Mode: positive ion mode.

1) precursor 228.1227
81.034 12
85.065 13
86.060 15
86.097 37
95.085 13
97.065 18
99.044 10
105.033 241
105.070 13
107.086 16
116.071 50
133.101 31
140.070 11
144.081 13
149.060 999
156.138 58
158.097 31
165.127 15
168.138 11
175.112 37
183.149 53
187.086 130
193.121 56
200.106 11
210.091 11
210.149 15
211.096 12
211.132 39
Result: Likely 2-(2-Hydroxyethoxy)ethyl benzoate, O=C(OCCOCCO)c1ccccc1 (C11H14O4, [M+NH4]+). Class: Benzene and substituted derivatives. It comes off at 164 s.
Structure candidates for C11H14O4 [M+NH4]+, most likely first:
2-(2-Hydroxyethoxy)ethyl benzoate, O=C(OCCOCCO)c1ccccc1 74%
not listed 26%
Assigned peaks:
105.033: C7H5O+ benzoyl
149.060: C9H9O2+ (loss of C2H9NO2)
156.138: C9H18NO+ (loss of C2O3)

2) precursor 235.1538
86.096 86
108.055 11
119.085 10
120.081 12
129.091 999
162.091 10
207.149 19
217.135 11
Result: Tentative composition C11H23O5+. It comes off at 167 s.
Structure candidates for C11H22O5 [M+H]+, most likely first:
2-[2-(2-hydroxyethoxy)ethoxy]ethyl pentanoate, CCCCC(=O)OCCOCCOCCO 11%
CC(C)CC(=O)OCCOCCOCCO (in silico) 4%
not listed 85%
Assigned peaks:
129.091: C7H13O2+

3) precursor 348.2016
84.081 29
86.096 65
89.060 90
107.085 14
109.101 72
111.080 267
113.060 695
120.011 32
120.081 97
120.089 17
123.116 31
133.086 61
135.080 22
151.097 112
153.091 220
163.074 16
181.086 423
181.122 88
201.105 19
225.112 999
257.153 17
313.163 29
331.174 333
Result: Likely formula C16H26O7 ([M+NH4]+, ion C16H30NO7+). It comes off at 171 s.
Structure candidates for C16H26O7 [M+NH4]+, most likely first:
CC12CCC(C(=O)OCCOCCOCCO)(OC1=O)C2(C)C (in silico) 9%
Tetraethylene glycol dimethacrylate, C=C(C)C(=O)OCCOCCOCCOCCOC(=O)C(=C)C 4%
not listed 87%
Assigned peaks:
89.060: C4H9O2+
109.101: C8H13+
111.080: C7H11O+
113.060: C6H9O2+
133.086: C6H13O3+
151.097: C6H15O4+
153.091: C9H13O2+
181.086: C10H13O3+
181.122: C11H17O2+
331.174: C16H27O7+ (loss of NH3)

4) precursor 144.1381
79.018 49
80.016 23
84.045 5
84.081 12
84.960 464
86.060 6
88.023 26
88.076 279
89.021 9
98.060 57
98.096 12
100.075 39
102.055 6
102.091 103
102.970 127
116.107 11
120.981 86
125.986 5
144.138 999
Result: Likely formula C8H17NO ([M+H]+, ion C8H18NO+). It comes off at 192 s.

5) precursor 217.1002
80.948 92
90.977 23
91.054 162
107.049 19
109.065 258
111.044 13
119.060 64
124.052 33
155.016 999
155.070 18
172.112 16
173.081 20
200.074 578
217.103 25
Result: Composition C9H17N2O2S+; not identified further. It comes off at 196 s.

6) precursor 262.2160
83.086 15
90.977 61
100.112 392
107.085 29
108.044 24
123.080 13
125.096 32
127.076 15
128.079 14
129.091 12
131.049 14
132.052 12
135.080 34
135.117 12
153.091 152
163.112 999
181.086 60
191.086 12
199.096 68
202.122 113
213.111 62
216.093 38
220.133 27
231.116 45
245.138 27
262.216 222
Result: Likely formula C17H27NO ([M+H]+, ion C17H28NO+). This scan alone may not settle the call. It comes off at 198 s.
Assigned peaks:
100.112: C6H14N+
163.112: C11H15O+ (loss of C6H13N)
262.216: C17H28NO+ precursor

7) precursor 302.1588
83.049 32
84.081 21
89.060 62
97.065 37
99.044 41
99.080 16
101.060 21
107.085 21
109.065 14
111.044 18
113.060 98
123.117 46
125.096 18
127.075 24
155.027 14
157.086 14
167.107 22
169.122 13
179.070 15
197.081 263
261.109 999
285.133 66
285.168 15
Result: Composition C14H24NO6+; not identified further. This scan alone may not settle the call. Much of the strong signal is not assigned to this ion. It comes off at 208 s.

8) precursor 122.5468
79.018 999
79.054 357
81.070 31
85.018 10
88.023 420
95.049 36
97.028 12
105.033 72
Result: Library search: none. Formula: undetermined. It comes off at 209 s.

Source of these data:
Organism or sample type: Homo sapiens
Acquired on: Q Exactive
Preparation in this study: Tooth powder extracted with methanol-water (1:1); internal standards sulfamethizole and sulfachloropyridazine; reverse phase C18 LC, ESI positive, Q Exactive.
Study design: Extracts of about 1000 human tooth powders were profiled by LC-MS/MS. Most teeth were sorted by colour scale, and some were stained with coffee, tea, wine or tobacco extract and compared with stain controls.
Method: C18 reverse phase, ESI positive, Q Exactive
Material: tooth powder
Extract: methanol-water (1:1)
Clinical group: no disease reported
Dataset: phase2 1000 teeth
Accession: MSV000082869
